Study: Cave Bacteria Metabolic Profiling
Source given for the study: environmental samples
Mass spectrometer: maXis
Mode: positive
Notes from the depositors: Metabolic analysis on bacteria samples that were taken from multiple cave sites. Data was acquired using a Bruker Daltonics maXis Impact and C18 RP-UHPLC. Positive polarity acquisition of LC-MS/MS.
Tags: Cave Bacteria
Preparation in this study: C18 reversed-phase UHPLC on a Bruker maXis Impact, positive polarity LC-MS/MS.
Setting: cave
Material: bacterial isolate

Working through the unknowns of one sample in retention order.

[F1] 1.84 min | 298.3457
{56.9726, 5%};{84.0845, 11%};{99.9671, 7%};{102.1290, 11%} C6H16N+ (C14H28 lost);{110.0716, 9%};{110.0991, 10%};{116.0851, 6%};{127.1323, 6%};{130.0477, 6%};{133.0309, 6%};{135.0538, 6%};{155.0808, 7%};{156.0885, 8%};{167.0155, 6%};{169.1286, 11%};{175.0835, 5%};{185.0903, 9%};{186.2206, 97%} C12H28N+ (C8H16 lost);{187.2252, 13%};{197.1285, 6%};{213.1345, 10%};{219.0162, 5%};{235.1028, 10%};{236.1128, 6%};{241.1333, 5%};{281.1347, 6%};{289.1182, 7%};{298.3452, 100%} C20H44N+ (precursor)
Interpretation: Tentative composition C20H44N+. Class: Organonitrogen compounds.

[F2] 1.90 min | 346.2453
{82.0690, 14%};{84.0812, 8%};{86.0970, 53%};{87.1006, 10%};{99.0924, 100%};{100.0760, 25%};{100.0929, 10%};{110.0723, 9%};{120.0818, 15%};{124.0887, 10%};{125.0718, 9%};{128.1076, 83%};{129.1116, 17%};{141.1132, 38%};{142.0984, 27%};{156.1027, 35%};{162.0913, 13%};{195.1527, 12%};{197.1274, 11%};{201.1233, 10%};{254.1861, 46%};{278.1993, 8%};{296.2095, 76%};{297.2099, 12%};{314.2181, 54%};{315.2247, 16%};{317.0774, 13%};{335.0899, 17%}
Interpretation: Mass differences fit CH4O to 314.2181. Low-mass fragments fit 99.0924 C5H11N2+, 86.0970 C5H12N+, 84.0812 C5H10N+. Often a marker: 86.0970 (leucine or isoleucine immonium); isomers are possible.

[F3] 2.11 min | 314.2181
{84.0460, 13%} C4H6NO+;{86.0974, 44%} C5H12N+;{97.0774, 14%} C5H9N2+;{99.0931, 100%} C5H11N2+;{100.0765, 22%} C5H10NO+;{102.0577, 12%};{110.0710, 22%} C5H8N3+;{116.0355, 13%} C4H6NO3+ (C10H22N4 lost);{116.0697, 17%} C5H10NO2+ (C9H18N4O lost);{128.1085, 62%} C7H14NO+ (C7H14N4O2 lost);{129.1058, 19%};{130.0891, 13%};{141.1132, 39%} C6H13N4+ (C8H15NO3 lost);{142.0854, 12%} C7H12NO2+ (C7H16N4O lost);{156.0999, 12%};{173.1294, 12%} C8H17N2O2+ (C6H11N3O lost);{196.1493, 12%};{215.1394, 27%} C10H19N2O3+ (C4H9N3 lost);{223.0991, 12%};{227.1199, 15%};{236.1778, 13%} C13H22N3O+ (CH6N2O2 lost);{244.1665, 18%} C11H22N3O3+ (C3H6N2 lost);{254.1884, 33%} C13H24N3O2+ (CH4N2O lost);{271.1273, 13%};{279.1903, 20%};{296.2097, 68%} C14H26N5O2+ (H2O lost);{297.2104, 24%};{314.2184, 20%} C14H28N5O3+ (precursor)
Interpretation: Likely Acetyl-leucyl-argininal, CC(=O)NC(CC(C)C)C(=O)NC(C=O)CCCNC(=N)N or a close isomer (C14H27N5O3, [M+H]+).
Possible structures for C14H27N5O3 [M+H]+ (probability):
Acetyl-leucyl-argininal, CC(=O)NC(CC(C)C)C(=O)NC(C=O)CCCNC(=N)N (0.73)
none of these (0.27)

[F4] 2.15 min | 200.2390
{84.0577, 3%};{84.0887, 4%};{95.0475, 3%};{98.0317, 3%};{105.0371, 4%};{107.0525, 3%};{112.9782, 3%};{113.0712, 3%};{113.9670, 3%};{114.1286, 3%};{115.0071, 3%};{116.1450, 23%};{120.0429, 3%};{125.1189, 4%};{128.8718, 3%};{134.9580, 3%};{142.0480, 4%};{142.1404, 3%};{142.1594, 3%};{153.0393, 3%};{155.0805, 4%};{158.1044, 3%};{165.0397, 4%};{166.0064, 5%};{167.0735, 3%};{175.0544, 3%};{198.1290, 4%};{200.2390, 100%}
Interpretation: Low-mass fragments fit 142.1594 C9H20N+, 116.1450 C7H18N+, 114.1286 C7H16N+.

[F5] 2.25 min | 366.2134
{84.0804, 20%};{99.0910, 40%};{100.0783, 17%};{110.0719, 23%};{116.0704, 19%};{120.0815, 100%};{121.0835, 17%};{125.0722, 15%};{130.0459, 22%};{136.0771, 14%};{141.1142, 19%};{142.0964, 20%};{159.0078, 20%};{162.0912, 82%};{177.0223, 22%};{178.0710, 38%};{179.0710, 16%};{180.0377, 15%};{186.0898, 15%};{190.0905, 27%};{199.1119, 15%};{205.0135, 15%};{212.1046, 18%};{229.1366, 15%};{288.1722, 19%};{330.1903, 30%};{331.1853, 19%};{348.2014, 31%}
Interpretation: Mass differences fit H2O to 348.2014, 2 H2O to 330.1903. Low-mass fragments fit 116.0704 C5H10NO2+, 99.0910 C5H11N2+, 84.0804 C5H10N+. Often a marker: 84.0804 (lysine or pipecolate immonium); isomers are possible. Ranked ion formulas (unconfirmed): C17H28N5O4+, score 0.13.

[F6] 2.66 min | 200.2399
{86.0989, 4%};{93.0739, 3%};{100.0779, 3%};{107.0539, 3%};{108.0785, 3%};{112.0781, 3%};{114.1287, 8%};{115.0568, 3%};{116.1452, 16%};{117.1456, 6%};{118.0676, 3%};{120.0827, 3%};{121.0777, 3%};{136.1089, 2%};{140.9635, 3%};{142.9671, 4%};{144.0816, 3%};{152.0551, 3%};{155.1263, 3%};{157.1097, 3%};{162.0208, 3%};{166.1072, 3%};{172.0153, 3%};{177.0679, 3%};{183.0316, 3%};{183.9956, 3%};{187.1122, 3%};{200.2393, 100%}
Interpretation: Low-mass fragments fit 116.1452 C7H18N+, 114.1287 C7H16N+.

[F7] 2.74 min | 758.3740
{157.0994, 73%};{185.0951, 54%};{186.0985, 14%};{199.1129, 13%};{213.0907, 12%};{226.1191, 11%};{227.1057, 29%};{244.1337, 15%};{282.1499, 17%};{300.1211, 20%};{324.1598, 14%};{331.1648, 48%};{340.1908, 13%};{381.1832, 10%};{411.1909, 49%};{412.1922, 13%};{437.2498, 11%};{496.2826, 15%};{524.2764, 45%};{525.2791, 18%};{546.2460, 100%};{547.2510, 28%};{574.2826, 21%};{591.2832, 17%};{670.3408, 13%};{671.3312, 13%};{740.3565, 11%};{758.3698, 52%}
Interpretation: Ranked ion formulas (unconfirmed): C40H56NO13+, score 0.15.

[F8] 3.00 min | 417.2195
{86.0990, 8%};{110.0729, 13%};{116.0730, 44%};{120.0833, 52%} C5H14NS+;{127.0897, 16%};{129.1051, 8%};{136.0673, 7%};{141.1073, 6%};{155.0846, 37%} C12H11+;{159.1159, 19%} C12H15+;{167.0856, 8%};{173.0957, 100%} C12H13O+;{173.1292, 12%} C8H17N2O2+;{174.0983, 7%};{185.0946, 7%};{197.1301, 6%} C10H17N2O2+;{211.1467, 16%};{215.1408, 8%};{216.1269, 15%};{217.1370, 36%} C10H21N2OS+;{229.1608, 11%};{244.1302, 7%} C10H18N3O4+ (C8H15NOS lost);{245.1331, 19%};{270.1491, 65%};{271.1521, 11%};{280.1341, 6%};{302.1553, 11%} C13H24N3O3S+ (C5H9NO2 lost);{417.2179, 8%} C18H33N4O5S+ (precursor)
Interpretation: Tentative composition C18H33N4O5S+. A better scan would help confirm this.

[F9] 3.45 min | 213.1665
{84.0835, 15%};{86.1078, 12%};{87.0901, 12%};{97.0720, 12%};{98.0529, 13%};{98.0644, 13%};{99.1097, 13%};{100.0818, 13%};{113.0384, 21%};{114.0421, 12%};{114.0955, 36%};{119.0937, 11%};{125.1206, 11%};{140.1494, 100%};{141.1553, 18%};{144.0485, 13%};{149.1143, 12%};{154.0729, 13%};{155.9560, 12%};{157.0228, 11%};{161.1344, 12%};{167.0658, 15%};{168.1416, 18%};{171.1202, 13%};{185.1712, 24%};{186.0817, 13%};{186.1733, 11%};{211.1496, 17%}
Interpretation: Mass differences fit CO to 185.1712, C3H6 to 171.1202. Low-mass fragments fit 87.0901 C4H11N2+.

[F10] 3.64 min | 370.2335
{86.0979, 20%} C5H12N+;{110.0704, 5%} C5H8N3+;{114.0929, 12%} C6H12NO+;{116.0707, 100%} C5H10NO2+;{117.0733, 9%};{120.0814, 7%} C8H10N+;{126.0919, 7%} C7H12NO+;{128.1064, 51%} C7H14NO+;{132.0796, 5%} C9H10N+;{133.1025, 6%} C10H13+;{147.1199, 5%};{149.0745, 5%};{156.1015, 11%} C8H14NO2+;{167.0720, 5%} C9H11O3+;{181.1379, 6%};{215.1384, 12%} C10H19N2O3+ (C8H13NO2 lost);{216.1397, 6%};{223.1102, 5%};{225.1235, 5%} C11H17N2O3+ (C7H15NO2 lost);{231.1210, 6%} C11H19O5+ (C7H13N3 lost);{234.1249, 5%};{258.0661, 7%};{260.1971, 6%} C12H26N3O3+ (C6H6O2 lost);{271.1022, 6%};{271.1447, 5%} C16H19N2O2+ (C2H13NO3 lost);{273.1277, 6%};{299.1057, 7%};{307.1183, 5%}
Interpretation: Tentative composition C18H32N3O5+.

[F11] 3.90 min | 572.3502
{98.0605, 6%} C5H8NO+;{120.0821, 16%} C8H10N+;{126.0569, 16%} C6H8NO2+;{167.1193, 6%} C9H15N2O+;{169.1352, 44%} C9H17N2O+;{170.1379, 5%};{183.1510, 5%} C10H19N2O+;{195.1159, 13%} C15H15+;{197.1321, 33%} C15H17+;{198.1327, 6%};{211.1474, 6%} C16H19+;{217.1360, 31%} C13H17N2O+;{218.1389, 5%};{229.1582, 6%} C16H21O+;{245.1316, 28%} C19H17+;{246.1364, 6%};{263.1404, 13%};{279.1730, 21%};{294.1850, 7%} C20H24NO+;{342.1846, 8%} C19H24N3O3+;{360.1956, 13%} C19H26N3O4+;{361.1980, 5%};{376.2258, 36%};{377.2283, 12%};{473.2805, 100%} C25H37N4O5+ (C5H9NO lost);{474.2829, 28%};{475.2837, 7%};{572.3503, 13%} C30H46N5O6+ (precursor)
Interpretation: Likely formula C30H45N5O6 ([M+H]+, ion C30H46N5O6+). A better scan would help confirm this.

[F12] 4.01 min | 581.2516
{86.0966, 2%};{110.0677, 2%};{116.0685, 2%};{120.0810, 3%} C8H10N+;{138.0537, 4%};{139.0534, 3%};{188.0679, 7%};{217.0949, 3%};{229.1538, 5%};{235.1037, 7%};{237.1205, 7%};{263.1383, 3%};{319.1233, 3%};{323.1095, 2%};{326.2012, 3%};{334.1705, 36%};{335.1743, 10%};{337.1353, 6%};{360.1871, 4%};{361.1880, 2%};{382.1705, 19%};{383.1752, 5%};{434.1861, 30%};{435.1873, 10%};{481.2368, 62%};{482.2396, 18%};{483.2374, 5%};{581.2527, 100%} C28H38N4NaO8+ (precursor)
Interpretation: Tentative composition C28H38N4NaO8+. Another ion of the same compound would help confirm this.

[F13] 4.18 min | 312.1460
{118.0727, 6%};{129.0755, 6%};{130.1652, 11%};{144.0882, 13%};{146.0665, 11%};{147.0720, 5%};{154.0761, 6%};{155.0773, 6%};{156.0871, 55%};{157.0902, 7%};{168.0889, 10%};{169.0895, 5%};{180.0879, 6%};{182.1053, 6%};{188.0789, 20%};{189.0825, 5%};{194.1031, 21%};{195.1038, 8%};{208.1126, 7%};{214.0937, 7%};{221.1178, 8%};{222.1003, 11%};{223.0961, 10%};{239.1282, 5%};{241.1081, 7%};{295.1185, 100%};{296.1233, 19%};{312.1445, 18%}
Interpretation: Mass differences fit NH3 to 295.1185.

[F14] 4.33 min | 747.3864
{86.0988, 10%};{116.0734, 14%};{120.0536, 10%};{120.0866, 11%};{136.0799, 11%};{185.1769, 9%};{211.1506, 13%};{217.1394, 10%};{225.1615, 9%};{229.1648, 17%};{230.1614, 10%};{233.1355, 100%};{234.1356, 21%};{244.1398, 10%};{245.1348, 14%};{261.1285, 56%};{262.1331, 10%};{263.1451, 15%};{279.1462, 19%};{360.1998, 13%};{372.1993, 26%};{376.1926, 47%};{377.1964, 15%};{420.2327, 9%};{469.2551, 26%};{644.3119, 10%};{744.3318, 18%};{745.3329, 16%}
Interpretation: Unassigned.

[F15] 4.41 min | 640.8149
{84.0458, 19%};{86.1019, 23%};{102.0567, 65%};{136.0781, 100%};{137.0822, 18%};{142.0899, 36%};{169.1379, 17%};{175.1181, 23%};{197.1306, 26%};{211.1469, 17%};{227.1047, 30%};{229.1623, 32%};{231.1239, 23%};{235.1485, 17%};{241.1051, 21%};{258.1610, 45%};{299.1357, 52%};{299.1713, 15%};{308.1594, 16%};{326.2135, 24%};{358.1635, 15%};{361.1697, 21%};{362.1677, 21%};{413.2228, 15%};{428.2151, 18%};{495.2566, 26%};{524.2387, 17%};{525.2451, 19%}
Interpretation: Low-mass fragments fit 102.0567 C4H8NO2+, 84.0458 C4H6NO+. Often a marker: 84.0458 (glutamate or glutamine fragment); isomers are possible.
